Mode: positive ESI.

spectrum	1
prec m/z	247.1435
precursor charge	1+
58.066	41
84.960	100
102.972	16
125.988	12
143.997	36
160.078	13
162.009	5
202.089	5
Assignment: Best ion formula, uncertain: C14H19N2O2+. Some main peaks are unassigned, so the spectrum may be mixed. tR 9.6 min.

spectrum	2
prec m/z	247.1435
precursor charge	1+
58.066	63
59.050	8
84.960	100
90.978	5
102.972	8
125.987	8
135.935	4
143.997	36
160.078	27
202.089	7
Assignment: Best ion formula, uncertain: C14H19N2O2+. Some main peaks are unassigned, so the spectrum may be mixed. tR 6.3 min.

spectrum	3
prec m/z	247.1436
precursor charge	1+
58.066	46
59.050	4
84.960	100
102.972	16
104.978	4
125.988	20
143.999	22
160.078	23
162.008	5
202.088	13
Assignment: Best ion formula, uncertain: C14H19N2O2+. Some main peaks are unassigned, so the spectrum may be mixed. tR 7.8 min.

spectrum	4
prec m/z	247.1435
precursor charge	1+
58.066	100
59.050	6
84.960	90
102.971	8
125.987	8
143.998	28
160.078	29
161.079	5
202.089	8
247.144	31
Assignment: Best ion formula, uncertain: C14H19N2O2+. Some main peaks are unassigned, so the spectrum may be mixed. tR 5.1 min.

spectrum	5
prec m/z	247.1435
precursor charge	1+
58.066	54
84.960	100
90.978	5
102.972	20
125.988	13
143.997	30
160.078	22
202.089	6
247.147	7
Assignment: Best ion formula, uncertain: C14H19N2O2+. Some main peaks are unassigned, so the spectrum may be mixed. tR 8.4 min.

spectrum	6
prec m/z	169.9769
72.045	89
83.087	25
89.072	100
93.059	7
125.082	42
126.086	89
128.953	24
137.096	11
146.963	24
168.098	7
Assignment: Unassigned. tR 12.5 min.

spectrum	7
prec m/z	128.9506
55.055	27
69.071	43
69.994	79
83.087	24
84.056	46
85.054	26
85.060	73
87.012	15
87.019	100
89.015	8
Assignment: Unknown. tR 12.5 min.

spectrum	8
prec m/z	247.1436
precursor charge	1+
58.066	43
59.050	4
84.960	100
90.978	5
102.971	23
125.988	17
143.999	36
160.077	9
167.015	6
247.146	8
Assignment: Best ion formula, uncertain: C14H19N2O2+. Some main peaks are unassigned, so the spectrum may be mixed. tR 10.9 min.

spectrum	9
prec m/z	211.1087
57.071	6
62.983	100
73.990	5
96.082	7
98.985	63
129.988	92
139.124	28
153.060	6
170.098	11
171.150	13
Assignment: Best ion formula, uncertain: C8H20O4P+. Some main peaks are unassigned, so the spectrum may be mixed. tR 11.8 min.

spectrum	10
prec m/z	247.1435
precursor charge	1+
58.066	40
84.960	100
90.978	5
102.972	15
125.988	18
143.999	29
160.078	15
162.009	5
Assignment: Best ion formula, uncertain: C14H19N2O2+. Some main peaks are unassigned, so the spectrum may be mixed. tR 10.2 min.

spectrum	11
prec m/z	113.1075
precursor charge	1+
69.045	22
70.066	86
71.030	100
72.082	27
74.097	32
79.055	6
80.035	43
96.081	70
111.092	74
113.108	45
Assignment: Ion C6H13N2+, likely [M+H]+ of C6H12N2; structure open. tR 10.1 min.
Peak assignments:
  69.045 C3H5N2+
  70.066 C4H8N+
  72.082 C4H10N+
  74.097 C4H12N+
  96.081 C6H10N+
  113.108 precursor

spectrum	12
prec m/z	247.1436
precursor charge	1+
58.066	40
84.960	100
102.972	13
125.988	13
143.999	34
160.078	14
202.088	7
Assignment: Best ion formula, uncertain: C14H19N2O2+. Some main peaks are unassigned, so the spectrum may be mixed. tR 8.9 min.

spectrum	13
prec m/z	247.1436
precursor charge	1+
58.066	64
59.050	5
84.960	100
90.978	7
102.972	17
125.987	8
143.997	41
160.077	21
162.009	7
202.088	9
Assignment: Best ion formula, uncertain: C14H19N2O2+. Some main peaks are unassigned, so the spectrum may be mixed. tR 6.9 min.

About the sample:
Source given for the study: Law enforcement seizures, Powder
Preparation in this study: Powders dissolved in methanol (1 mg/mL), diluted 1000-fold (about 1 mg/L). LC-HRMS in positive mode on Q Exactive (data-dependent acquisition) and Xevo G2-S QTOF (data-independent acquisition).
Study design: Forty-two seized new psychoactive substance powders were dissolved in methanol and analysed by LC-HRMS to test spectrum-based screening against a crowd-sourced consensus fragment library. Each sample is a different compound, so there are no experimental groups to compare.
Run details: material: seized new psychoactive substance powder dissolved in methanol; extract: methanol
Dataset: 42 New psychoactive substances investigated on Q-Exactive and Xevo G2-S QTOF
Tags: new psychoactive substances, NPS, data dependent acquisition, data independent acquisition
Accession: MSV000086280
